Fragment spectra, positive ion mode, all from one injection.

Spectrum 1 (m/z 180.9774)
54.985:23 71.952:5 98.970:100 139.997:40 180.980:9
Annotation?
Reads as inorganic or metal-containing ion. (p = 0.80). It comes off at 0.1 min.

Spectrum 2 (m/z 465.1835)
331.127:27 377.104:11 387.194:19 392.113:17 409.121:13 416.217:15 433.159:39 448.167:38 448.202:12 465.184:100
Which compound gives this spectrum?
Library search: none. No formula scored well. Losses from the precursor: CH4O to 433.159, C4H8 to 409.121. It comes off at 0.7 min.

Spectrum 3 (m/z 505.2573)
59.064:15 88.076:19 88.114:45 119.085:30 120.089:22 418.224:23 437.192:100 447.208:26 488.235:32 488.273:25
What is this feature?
Best ion formula, uncertain: C27H33N6O4+. It comes off at 0.7 min.

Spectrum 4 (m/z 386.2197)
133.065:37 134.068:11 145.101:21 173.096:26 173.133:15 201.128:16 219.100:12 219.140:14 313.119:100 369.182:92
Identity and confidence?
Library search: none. No formula scored well. Small ions: 173.133 C13H17+, 145.101 C11H13+. It comes off at 0.9 min.

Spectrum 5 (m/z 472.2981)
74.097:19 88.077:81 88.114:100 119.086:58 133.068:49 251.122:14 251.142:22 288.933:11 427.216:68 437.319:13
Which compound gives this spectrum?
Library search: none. No formula scored well. Small ions: 119.086 C9H11+, 74.097 C4H12N+. It comes off at 0.9 min.

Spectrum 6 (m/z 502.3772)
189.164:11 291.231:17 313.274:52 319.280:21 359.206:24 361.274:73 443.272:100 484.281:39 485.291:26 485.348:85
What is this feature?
Composition C27H52NO7+; not identified further. It comes off at 1.5 min.

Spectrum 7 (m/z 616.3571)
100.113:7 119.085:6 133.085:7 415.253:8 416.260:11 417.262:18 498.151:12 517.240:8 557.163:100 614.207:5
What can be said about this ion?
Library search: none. No formula scored well. Small ions: 119.085 C9H11+, 100.113 C6H14N+. It comes off at 1.9 min.

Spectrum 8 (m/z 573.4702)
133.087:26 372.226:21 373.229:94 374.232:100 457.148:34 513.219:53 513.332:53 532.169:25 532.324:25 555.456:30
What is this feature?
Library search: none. No formula scored well. It comes off at 2.0 min.

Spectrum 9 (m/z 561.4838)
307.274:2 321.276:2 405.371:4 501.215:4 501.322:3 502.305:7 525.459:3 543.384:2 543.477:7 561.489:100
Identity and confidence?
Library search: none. No formula scored well. Losses from the precursor: H2O to 543.477. It comes off at 2.7 min.

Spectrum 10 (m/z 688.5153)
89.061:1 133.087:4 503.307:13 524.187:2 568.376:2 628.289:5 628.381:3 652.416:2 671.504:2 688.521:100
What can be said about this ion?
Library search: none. No formula scored well. Small ions: 133.087 C6H13O3+, 89.061 C4H9O2+. It comes off at 3.4 min.

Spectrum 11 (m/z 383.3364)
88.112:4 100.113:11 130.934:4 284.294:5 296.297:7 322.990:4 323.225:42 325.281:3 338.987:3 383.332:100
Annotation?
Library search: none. No formula scored well. Small ions: 100.113 C6H14N+, 88.112 C5H14N+. It comes off at 3.4 min.

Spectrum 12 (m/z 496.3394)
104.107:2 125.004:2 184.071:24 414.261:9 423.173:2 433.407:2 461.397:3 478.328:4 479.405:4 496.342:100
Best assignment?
Composition C24H51NO7P+; not identified further. It comes off at 3.5 min.

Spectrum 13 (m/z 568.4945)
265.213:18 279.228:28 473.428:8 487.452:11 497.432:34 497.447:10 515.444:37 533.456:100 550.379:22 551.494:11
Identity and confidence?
Composition C34H66NO5+; not identified further. A better scan would help confirm this. It comes off at 3.5 min.

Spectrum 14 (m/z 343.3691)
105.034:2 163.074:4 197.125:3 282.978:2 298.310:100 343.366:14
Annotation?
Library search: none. Ranked ion formulas (unconfirmed): C21H47N2O+ (62% of fragment height). It comes off at 3.6 min.

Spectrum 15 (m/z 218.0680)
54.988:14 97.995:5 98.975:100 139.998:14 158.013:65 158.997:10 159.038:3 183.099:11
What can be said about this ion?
Likely calcium adduct ion: CaC5H17NO4Na+. (p = 0.55). It comes off at 3.7 min.

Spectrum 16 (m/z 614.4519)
281.010:2 429.238:3[C20H39NaO6P+] 459.005:1 489.057:1 555.179:4 555.381:22[C29H57NaO6P+] 579.389:3 597.383:1 597.468:4 614.454:100[C32H66NNaO6P+ (precursor)]
Which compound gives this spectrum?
Tentatively the lipid LPC O-24:1 (C32H66NO6P, [M+Na]+). (p = 0.59). It comes off at 4.8 min.

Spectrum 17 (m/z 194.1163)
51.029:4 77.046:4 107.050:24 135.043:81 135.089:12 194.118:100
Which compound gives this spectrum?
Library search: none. No formula scored well. Losses from the precursor: C3H9N to 135.043. It comes off at 5.0 min.

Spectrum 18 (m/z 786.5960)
184.073:19[C5H15NO4P+] 185.076:1 638.430:1 728.526:34[C40H75NO8P+] 768.583:8 768.607:4 769.573:1 786.600:100[C44H85NO8P+ (precursor)]
Annotation?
Best ion formula, uncertain: C44H85NO8P+. A better scan would help confirm this. (p = 0.68). It comes off at 5.1 min.

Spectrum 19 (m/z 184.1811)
59.065:19 82.998:4 84.082:8[C5H10N+] 84.091:2 99.059:3 101.108:56[C5H13N2+] 124.031:32 184.181:100[C10H22N3+ (precursor)]
What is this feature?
Best ion formula, uncertain: C10H22N3+. Another ion of the same compound would help confirm this. (p = 0.87). It comes off at 5.3 min.

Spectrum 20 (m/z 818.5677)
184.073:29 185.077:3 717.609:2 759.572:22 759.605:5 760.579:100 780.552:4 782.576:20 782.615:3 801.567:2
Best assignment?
Best ion formula, uncertain: C45H82NNaO8P+. Another ion of the same compound would help confirm this. It comes off at 6.2 min.

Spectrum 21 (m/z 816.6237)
184.073:100[C5H15NO4P+] 631.569:3 633.519:5 756.553:6 757.512:13 758.568:82[C46H79O6P+•]
Identity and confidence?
Best ion formula, uncertain: C49H87NO6P+. Another ion of the same compound would help confirm this. (p = 0.52). It comes off at 6.6 min.

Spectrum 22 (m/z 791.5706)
184.073:8[C9H12O4+•] 478.328:3 504.352:3[C29H49N2O3P+•] 606.555:12 608.512:3 650.540:3 732.503:10 760.596:3 782.560:4 791.576:100[C45H80N2O7P+ (precursor)]
Which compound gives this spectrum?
Tentatively the lipid PE O-40:8 (C45H76NO7P, [M+NH4]+). Another ion of the same compound would help confirm this. (p = 0.57). It comes off at 6.7 min.

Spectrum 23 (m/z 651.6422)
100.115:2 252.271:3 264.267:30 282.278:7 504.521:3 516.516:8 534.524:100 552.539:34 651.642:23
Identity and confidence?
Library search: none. Ranked ion formulas (unconfirmed): C41H83N2O3+ (48% of fragment height). It comes off at 7.1 min.

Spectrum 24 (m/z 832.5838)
184.072:19 385.273:100 448.354:59[C24H51NO4P+] 508.285:8[C27H43NO6P+] 649.510:52 691.601:32[C47H79O3+] 773.507:39 773.534:10[C45H76NO7P+•] 797.661:14 827.685:9
Annotation?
Tentatively the lipid PC 40:7 (C48H82NO8P, [M+H]+). A better scan would help confirm this. (p = 0.67). It comes off at 8.2 min.

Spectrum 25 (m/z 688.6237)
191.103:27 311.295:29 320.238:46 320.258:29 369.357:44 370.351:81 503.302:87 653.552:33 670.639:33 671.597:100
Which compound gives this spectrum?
Best ion formula, uncertain: C44H82NO4+. It comes off at 8.6 min.

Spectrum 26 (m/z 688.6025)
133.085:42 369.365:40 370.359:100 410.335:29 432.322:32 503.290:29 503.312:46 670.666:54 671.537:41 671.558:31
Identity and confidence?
Best ion formula, uncertain: C47H78NO2+. A better scan would help confirm this. It comes off at 8.9 min.

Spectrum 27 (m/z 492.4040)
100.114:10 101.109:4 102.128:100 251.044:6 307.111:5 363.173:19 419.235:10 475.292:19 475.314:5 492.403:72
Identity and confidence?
Best ion formula, uncertain: C30H54NO4+. This spectrum alone may not be enough to confirm it. (p = 0.53). It comes off at 9.0 min.

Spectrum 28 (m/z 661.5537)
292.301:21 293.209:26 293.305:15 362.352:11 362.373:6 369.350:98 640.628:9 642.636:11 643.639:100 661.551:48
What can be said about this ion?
Best ion formula, uncertain: C45H73O3+. A better scan would help confirm this. It comes off at 9.2 min.

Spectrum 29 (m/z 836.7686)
88.077:12 88.114:100 523.475:9[C33H63O4+] 549.488:29[C35H65O4+] 551.507:13[C35H67O4+] 563.470:6 575.505:5 577.520:93[C37H69O4+] 605.551:11[C39H73O4+] 819.705:7
Best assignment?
Composition C52H102NO6+; not identified further. (p = 0.99). It comes off at 9.7 min.

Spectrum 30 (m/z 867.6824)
264.267:2 547.476:6[C35H63O4+] 549.487:17[C35H65O4+] 551.501:8 573.485:16 575.507:17[C37H67O4+] 577.529:2 601.516:9[C41H70K+] 846.743:4 867.684:100[C53H96KO6+ (precursor)]
What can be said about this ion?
Best ion formula, uncertain: C53H96KO6+. It comes off at 10.1 min.

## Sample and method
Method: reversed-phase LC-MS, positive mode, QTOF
Run type: pooled QC
Project: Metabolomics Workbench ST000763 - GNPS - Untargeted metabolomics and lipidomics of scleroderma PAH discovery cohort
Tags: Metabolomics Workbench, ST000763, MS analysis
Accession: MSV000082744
